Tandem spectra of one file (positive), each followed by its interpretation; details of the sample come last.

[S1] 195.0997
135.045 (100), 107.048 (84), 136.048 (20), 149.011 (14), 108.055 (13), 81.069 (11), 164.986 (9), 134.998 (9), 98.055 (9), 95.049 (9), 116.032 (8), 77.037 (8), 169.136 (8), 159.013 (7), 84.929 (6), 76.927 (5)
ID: Fragments with one fitting formula: 108.055 C5H6N3+, 81.069 C6H9+. Eluted at 180 s.

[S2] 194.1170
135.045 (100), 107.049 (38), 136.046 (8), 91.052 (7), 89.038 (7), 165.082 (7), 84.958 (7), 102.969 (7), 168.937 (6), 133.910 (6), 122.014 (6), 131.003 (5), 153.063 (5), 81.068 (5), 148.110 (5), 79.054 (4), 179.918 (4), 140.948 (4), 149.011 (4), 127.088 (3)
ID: Ion formula C11H16NO2+; adduct and structure open. This scan alone may not settle the call. Eluted at 196 s.

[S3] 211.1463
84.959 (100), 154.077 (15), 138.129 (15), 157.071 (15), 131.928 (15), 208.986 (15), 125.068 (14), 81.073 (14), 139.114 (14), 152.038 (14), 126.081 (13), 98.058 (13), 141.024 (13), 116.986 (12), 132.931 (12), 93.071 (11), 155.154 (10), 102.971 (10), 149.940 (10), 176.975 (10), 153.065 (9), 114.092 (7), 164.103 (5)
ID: Fragments with one fitting formula: 138.129 C9H16N+, 114.092 C6H12NO+. Eluted at 207 s.

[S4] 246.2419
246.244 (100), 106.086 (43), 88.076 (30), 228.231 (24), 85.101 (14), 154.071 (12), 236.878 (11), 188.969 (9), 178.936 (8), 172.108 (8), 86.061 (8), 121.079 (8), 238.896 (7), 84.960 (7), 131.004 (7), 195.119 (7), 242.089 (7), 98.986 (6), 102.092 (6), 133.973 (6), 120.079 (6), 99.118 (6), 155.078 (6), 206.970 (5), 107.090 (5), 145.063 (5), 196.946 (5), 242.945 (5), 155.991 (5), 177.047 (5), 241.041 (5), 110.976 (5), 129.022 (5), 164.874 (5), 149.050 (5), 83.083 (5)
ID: Best ion formula, uncertain: C14H32NO2+. Eluted at 217 s.

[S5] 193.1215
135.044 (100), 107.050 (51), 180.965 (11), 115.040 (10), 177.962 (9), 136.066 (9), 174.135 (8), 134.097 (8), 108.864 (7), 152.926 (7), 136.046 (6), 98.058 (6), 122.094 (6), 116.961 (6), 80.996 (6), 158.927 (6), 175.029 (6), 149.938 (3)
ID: Likely formula C12H16O2 ([M+H]+, ion C12H17O2+). This scan alone may not settle the call. Eluted at 217 s.
Ranked candidates for C12H16O2 [M+H]+: Benzyl isovalerate, CC(C)CC(=O)OCc1ccccc1: 0.13 | not listed: 0.87
Peak assignments: 135.044 = C8H7O2+ (loss of C4H10) | 107.050 = C7H7O+ (loss of C5H10O) | 80.996 = C4HO2+ (loss of C8H16)

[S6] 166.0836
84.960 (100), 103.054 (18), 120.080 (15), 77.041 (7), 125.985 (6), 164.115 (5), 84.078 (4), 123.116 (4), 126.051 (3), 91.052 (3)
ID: Fragments with one fitting formula: 103.054 C8H7+. Eluted at 231 s.

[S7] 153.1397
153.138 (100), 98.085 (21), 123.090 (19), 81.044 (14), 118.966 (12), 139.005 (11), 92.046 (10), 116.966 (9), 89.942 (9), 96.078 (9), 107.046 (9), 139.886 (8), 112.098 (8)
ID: Best ion formula, uncertain: C9H17N2+. This scan alone may not settle the call. Eluted at 237 s.

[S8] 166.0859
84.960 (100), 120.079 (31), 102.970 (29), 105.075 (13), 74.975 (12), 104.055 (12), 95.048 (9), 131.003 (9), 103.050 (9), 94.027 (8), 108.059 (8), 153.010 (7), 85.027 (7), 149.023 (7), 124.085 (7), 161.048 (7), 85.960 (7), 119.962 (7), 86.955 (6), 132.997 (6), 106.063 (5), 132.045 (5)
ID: Best ion formula, uncertain: C9H12NO2+. Much of the strong signal is not assigned to this ion. Eluted at 237 s.

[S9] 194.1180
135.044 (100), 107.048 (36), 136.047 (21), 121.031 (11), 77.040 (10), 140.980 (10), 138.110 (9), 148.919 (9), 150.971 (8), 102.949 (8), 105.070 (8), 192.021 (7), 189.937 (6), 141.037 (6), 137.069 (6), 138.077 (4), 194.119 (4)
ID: Ion formula C11H16NO2+; adduct and structure open. This scan alone may not settle the call. Eluted at 259 s.
Ranked candidates for C11H16NO2 [M]+: (4-carboxyphenyl)methyl-trimethylazanium, C[N+](C)(C)Cc1ccc(C(=O)O)cc1: 0.24 | not listed: 0.76
Peak assignments: 194.119 = C11H16NO2+ (precursor) | 135.044 = C8H7O2+ (loss of C3H9N) | 105.070 = C8H9+ (loss of C3H7NO2)

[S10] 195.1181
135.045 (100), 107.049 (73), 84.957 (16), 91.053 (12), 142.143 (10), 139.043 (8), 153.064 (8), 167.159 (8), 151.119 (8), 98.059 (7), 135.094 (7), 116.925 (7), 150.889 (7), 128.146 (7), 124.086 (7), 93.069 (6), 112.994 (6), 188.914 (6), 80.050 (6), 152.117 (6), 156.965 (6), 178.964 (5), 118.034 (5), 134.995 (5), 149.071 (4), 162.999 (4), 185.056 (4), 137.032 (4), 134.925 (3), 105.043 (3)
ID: Fragments with one fitting formula: 91.053 C7H7+. Eluted at 264 s.

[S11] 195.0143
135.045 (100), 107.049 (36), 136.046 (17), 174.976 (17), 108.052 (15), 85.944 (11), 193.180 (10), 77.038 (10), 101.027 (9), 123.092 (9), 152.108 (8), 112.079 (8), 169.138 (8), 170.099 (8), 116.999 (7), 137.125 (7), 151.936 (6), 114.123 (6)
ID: Unassigned. Eluted at 268 s.

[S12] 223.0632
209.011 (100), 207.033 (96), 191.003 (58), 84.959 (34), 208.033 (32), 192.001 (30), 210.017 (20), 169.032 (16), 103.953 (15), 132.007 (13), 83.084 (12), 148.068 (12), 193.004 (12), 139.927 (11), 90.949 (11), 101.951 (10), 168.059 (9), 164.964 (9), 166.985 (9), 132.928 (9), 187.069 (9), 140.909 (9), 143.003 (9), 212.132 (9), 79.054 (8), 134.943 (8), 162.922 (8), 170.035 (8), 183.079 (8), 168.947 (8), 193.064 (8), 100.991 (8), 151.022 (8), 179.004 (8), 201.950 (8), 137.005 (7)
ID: Best ion formula, uncertain: C9H19S3+. This scan alone may not settle the call. Much of the strong signal is not assigned to this ion. Eluted at 269 s.

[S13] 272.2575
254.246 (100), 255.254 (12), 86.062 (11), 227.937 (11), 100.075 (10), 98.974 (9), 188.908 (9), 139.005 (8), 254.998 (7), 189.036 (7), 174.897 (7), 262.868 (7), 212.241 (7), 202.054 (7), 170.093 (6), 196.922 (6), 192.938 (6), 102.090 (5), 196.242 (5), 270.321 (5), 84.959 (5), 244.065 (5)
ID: Ion formula C16H34NO2+; adduct and structure open. Eluted at 271 s.

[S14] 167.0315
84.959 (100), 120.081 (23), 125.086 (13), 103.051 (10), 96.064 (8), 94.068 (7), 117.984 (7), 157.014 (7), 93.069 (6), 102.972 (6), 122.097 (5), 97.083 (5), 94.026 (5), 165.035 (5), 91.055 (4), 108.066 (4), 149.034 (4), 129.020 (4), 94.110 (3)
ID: Reads as inorganic or metal-containing ion. This scan alone may not settle the call. Eluted at 272 s.

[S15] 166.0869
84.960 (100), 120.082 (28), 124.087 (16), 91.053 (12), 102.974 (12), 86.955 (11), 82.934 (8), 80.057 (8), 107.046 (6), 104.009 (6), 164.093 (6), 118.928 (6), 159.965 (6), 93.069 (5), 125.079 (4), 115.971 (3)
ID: Ion formula C9H12NO2+; adduct and structure open. This scan alone may not settle the call. Much of the strong signal is not assigned to this ion. Eluted at 275 s.

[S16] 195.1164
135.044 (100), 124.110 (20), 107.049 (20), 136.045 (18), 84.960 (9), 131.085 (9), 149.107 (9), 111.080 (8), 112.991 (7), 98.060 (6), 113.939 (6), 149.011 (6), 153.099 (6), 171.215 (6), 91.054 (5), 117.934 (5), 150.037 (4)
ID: Fragments with one fitting formula: 91.054 C7H7+. Eluted at 289 s.

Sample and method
Instrument: maXis
Study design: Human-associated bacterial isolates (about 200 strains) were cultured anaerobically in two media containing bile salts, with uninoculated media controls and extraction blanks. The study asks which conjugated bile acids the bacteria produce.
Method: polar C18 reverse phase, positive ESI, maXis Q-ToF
Run type: blank
Study: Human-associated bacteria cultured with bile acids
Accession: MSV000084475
